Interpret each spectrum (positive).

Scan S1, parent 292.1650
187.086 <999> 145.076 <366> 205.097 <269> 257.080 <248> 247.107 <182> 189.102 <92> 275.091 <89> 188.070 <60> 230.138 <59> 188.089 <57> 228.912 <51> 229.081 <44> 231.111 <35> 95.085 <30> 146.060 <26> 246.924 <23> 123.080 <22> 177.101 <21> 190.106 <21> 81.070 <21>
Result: Likely formula C15H18N2O3 ([M+NH4]+, ion C15H22N3O3+). (p = 0.74). Eluted at 1.4 min.
Annotated peaks: 145.076 C9H9N2+ | 187.086 C11H11N2O+ | 188.070 C11H10NO2+ | 189.102 C11H13N2O+ | 205.097 C11H13N2O2+ (C4H9NO lost) | 247.107 C13H15N2O3+ (C2H7N lost)

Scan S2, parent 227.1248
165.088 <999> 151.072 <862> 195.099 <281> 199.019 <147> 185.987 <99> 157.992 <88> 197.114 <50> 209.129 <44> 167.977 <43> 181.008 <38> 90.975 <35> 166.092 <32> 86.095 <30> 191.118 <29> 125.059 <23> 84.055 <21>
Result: Best ion formula, uncertain: C10H20NaO4+. This spectrum alone may not be enough to confirm it. (p = 0.61). Eluted at 1.4 min.
Annotated peaks: 151.072 C7H12NaO2+ (C3H8O2 lost) | 165.088 C8H14NaO2+ (C2H6O2 lost) | 195.099 C9H16NaO3+ (CH4O lost) | 197.114 C9H18NaO3+ (CH2O lost)

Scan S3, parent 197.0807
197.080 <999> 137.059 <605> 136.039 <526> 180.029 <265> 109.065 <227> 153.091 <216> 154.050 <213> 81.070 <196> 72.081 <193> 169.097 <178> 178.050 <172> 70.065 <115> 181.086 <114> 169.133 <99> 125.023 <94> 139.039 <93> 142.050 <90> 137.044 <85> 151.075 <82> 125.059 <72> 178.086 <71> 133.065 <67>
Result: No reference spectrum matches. No confident formula. Neutral losses: CO2 to 153.091, CH2O2 to 151.075, C2H4O2 to 137.059, CH2O2 + H2O to 133.065. By mass alone: 154.050 C7H8NO3+, 142.050 C6H8NO3+, 139.039 C7H7O3+, 125.059 C7H9O2+, 125.023 C6H5O3+, 109.065 C7H9O+, 81.070 C6H9+. Eluted at 1.4 min.

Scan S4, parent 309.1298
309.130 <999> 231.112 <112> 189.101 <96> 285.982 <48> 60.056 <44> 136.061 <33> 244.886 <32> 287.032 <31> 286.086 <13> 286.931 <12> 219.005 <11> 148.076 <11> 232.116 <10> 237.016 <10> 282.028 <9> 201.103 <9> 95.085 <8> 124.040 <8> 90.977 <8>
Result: Best ion formula, uncertain: C14H22NaO6+. This scan alone may not settle the call. Eluted at 1.4 min.

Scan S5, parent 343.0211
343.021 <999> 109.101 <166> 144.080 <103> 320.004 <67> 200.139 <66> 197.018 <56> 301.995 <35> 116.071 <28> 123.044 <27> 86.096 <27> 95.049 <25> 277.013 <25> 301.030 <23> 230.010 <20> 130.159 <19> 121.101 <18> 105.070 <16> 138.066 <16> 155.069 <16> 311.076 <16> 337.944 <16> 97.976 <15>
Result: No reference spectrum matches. No confident formula. By mass alone: 138.066 C6H8N3O+, 130.159 C8H20N+, 123.044 C7H7O2+, 121.101 C9H13+, 116.071 C5H10NO2+, 109.101 C8H13+, 105.070 C8H9+, 95.049 C6H7O+, 86.096 C5H12N+. Possible markers: 86.096 (leucine or isoleucine immonium). Eluted at 1.4 min.

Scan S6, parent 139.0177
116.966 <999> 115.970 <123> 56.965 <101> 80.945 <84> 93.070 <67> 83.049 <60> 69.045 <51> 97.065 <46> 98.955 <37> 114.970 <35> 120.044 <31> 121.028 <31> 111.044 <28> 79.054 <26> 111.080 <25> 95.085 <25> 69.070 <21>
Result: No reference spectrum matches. No confident formula. Eluted at 1.5 min.

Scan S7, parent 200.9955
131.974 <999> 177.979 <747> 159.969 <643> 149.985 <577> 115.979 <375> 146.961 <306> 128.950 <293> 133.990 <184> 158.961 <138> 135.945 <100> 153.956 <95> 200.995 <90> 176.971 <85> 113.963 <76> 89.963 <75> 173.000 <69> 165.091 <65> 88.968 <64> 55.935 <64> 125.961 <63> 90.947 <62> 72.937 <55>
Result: Likely inorganic or metal-containing ion. (p = 0.80). Eluted at 1.5 min.

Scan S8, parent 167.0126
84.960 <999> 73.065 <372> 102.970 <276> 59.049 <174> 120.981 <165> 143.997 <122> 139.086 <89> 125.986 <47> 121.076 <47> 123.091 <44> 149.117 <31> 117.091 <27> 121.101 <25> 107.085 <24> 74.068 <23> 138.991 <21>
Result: Likely inorganic or metal-containing ion. (p = 0.80). Eluted at 1.5 min.

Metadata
Source: Alternaria
Mass spectrometer: Q Exactive
Method: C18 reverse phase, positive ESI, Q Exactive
Material: fungal culture extract
Extract: ethyl acetate
Time: 3 weeks
Study: Chemical and Genetic Fungal Diversity
Keywords: LCMS, ALTERNARIA
